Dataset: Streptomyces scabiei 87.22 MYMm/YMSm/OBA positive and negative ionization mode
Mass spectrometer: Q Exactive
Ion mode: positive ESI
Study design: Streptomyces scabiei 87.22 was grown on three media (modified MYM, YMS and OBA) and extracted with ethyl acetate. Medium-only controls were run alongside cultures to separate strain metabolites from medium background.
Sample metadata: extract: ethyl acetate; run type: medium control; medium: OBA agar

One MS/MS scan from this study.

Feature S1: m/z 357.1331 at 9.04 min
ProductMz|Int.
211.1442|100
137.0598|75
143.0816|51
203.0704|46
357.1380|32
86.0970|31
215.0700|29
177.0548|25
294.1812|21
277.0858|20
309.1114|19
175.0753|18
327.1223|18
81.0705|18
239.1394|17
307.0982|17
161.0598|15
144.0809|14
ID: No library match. Formula: undetermined. Losses from the precursor: CH2O to 327.1223. Fragments with one fitting formula: 144.0809 C10H10N+, 143.0816 C6H11N2O2+, 86.0970 C5H12N+, 81.0705 C6H9+. Possible markers: 86.0970 (leucine or isoleucine immonium).
